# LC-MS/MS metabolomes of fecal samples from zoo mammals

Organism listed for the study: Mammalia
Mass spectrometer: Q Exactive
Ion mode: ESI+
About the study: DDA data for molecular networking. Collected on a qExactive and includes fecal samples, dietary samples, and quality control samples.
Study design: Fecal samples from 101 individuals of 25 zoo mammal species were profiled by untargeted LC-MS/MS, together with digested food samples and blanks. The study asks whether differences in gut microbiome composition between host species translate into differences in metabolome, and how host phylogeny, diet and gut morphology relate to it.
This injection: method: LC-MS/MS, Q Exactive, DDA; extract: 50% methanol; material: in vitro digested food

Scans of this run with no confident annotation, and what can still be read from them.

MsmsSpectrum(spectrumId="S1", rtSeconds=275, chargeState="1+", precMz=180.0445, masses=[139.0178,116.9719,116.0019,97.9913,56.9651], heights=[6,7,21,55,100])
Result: Probably not a sample metabolite as such: calcium adduct ion, CaC6H10N3O+.

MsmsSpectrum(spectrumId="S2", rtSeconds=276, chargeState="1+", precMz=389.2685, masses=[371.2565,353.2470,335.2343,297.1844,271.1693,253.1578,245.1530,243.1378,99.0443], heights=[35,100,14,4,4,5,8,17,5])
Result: Neutral losses: 2 H2O to 353.2470. The ion is C24H37O4+. Likely class: Steroids and steroid derivatives.
Candidates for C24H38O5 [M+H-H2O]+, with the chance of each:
- 7-Ketodeoxycholic acid, CC(CCC(=O)O)C1CCC2C3C(=O)CC4CC(O)CCC4(C)C3CC(O)C12C, p=0.25
- none of these, p=0.75

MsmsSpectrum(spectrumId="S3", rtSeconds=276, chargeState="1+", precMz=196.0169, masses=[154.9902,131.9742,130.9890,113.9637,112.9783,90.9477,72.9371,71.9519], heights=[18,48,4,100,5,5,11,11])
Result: Likely inorganic or metal-containing ion.

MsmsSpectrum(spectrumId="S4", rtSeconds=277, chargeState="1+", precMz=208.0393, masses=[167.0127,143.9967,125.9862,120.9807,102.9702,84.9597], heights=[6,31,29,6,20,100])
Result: Probably not a sample metabolite as such: calcium adduct ion, CaC7H10N3O2+.

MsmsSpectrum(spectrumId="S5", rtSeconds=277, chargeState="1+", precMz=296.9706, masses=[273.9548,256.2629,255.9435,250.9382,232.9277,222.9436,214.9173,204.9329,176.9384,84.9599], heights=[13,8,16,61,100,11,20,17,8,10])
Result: Likely inorganic or metal-containing ion.

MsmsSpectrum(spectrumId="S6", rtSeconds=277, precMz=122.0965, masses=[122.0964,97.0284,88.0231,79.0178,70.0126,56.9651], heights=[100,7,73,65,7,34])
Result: Ion formula probably C8H12N+. The call may need more than this one scan. Some main peaks are unassigned, so the spectrum may be mixed.

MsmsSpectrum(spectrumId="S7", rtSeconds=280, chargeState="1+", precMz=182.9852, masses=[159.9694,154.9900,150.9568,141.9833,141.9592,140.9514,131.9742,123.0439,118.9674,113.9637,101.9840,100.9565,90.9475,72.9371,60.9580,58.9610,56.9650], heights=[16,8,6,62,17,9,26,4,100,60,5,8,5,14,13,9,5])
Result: Likely inorganic or metal-containing ion.

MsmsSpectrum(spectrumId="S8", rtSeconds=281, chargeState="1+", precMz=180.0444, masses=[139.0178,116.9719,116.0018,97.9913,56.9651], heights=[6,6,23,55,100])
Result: Probably not a sample metabolite as such: calcium adduct ion, CaC6H10N3O+.

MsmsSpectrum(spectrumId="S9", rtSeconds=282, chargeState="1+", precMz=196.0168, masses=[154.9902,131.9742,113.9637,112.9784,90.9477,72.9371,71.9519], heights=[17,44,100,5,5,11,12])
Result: Likely inorganic or metal-containing ion.

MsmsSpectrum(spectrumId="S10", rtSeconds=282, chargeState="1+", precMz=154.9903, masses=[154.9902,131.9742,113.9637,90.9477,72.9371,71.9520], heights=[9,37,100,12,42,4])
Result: Likely inorganic or metal-containing ion.

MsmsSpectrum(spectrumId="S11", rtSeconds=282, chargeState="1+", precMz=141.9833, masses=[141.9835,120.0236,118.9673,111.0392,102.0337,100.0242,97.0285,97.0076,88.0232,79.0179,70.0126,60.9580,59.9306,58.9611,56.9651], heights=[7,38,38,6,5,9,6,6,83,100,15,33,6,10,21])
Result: Low-mass fragments fit 79.0179 C5H3O+. Formula: undetermined. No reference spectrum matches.

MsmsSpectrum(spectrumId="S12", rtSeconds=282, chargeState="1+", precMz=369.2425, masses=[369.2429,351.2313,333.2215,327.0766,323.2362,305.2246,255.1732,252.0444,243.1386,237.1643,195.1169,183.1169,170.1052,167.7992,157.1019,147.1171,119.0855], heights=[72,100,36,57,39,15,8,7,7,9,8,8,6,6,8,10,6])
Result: Neutral losses: H2O to 351.2313, 2 H2O to 333.2215, CH2O2 to 323.2362. Assigned ions: 351.2313 C24H31O2+, 333.2215 C24H29O+, 323.2362 C23H31O+, 147.1171 C11H15+. [M+H-2H2O]+ of C24H36O5; a weak lead is 3a-7,12-diketo-cholanic-acid, CC(CCC(=O)O)C1CCC2C3C(=O)CC4CC(O)CCC4(C)C3CC(=O)C12C or something close to it. Likely class: Steroids and steroid derivatives.
Candidates, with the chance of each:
- 3a-7,12-diketo-cholanic-acid, CC(CCC(=O)O)C1CCC2C3C(=O)CC4CC(O)CCC4(C)C3CC(=O)C12C as [M+H-2H2O]+, p=0.10
- 3,12-Dioxo-5beta-chol-6-en-24-oic Acid, CC(CCC(=O)O)C1CCC2C3C=CC4CC(=O)CCC4(C)C3CC(=O)C12C as [M+H-H2O]+, p=0.06
- 3alpha,11-Dihydroxy-12-oxo-5beta-chol-9(11)-en-24-oic Acid, CC(CCC(=O)O)C1CCC2C3CCC4CC(O)CCC4(C)C3=C(O)C(=O)C12C as [M+H-2H2O]+, p=0.04
- none of these, p=0.80

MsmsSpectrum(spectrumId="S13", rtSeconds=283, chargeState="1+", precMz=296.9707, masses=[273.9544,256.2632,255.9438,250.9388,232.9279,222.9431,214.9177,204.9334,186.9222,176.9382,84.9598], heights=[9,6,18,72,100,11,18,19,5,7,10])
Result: Likely inorganic or metal-containing ion.

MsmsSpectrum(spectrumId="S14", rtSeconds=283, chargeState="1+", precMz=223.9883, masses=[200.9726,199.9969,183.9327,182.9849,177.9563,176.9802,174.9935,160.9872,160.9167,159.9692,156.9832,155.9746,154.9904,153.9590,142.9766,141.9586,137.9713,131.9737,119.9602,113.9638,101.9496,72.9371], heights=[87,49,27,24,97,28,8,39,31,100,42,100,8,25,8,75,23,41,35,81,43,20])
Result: Likely inorganic or metal-containing ion.

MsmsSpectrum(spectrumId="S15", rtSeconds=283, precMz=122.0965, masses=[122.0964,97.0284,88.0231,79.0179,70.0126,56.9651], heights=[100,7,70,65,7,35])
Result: Ion formula probably C8H12N+. May be an in-source fragment. Some main peaks are unassigned, so the spectrum may be mixed.

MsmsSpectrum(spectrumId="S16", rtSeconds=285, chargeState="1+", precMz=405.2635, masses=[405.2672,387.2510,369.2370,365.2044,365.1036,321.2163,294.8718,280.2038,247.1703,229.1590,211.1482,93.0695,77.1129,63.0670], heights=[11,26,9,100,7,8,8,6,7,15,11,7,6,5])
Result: Fragments: 229.1590 C16H21O+, 211.1482 C16H19+, 93.0695 C7H9+. Ion formula probably C24H37O5+. Some main peaks are unassigned, so the spectrum may be mixed.

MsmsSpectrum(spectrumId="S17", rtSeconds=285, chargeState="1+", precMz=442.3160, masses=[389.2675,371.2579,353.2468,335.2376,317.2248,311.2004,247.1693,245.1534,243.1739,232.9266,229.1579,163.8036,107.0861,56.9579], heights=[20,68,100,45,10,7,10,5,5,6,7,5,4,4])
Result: Fragment formulas: 389.2675 C24H37O4+, 371.2579 C24H35O3+, 353.2468 C24H33O2+, 311.2004 C21H27O2+, 243.1739 C17H23O+, 229.1579 C16H21O+. [M+NH4]+ of C24H40O6; best candidate, uncertain: CC(CCC(=O)O)C1CCC2C3C(O)C(O)C4CC(O)CCC4(C)C3CC(O)C12C. Likely class: Steroids and steroid derivatives.
Candidates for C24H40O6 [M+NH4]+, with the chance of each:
- CC(CCC(=O)O)C1CCC2C3C(O)C(O)C4CC(O)CCC4(C)C3CC(O)C12C, p=0.66
- CC(CCC(=O)O)C1CCC2C3C(O)CC4(O)CC(O)CCC4(C)C3CC(O)C12C, p=0.04
- 2b-Hydroxycholate, CC(CCC(=O)O)C1CCC2C3C(O)CC4CC(O)C(O)CC4(C)C3CC(O)C12C, p=0.03
- none of these, p=0.27

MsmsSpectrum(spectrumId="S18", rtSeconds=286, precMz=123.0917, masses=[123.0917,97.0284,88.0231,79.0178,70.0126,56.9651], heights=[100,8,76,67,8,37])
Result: Ion formula probably C7H11N2+. The call may need more than this one scan. Some main peaks are unassigned, so the spectrum may be mixed.

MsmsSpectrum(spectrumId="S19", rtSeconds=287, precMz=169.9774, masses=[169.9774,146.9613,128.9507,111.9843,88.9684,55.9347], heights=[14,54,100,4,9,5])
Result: Likely inorganic or metal-containing ion.

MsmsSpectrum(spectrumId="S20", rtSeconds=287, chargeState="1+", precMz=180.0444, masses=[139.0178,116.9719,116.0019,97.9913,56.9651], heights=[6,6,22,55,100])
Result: Probably not a sample metabolite as such: calcium adduct ion, CaC6H10N3O+.

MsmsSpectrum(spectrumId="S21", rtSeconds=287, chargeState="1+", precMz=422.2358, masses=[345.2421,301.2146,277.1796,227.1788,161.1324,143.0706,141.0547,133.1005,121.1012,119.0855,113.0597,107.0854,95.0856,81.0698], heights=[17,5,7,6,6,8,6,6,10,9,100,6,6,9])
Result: Ion formula probably C23H36NO4S+.

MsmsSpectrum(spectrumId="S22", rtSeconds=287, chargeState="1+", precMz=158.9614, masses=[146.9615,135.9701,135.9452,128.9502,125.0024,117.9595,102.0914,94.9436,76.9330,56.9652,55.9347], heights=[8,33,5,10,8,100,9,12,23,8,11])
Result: Likely inorganic or metal-containing ion.
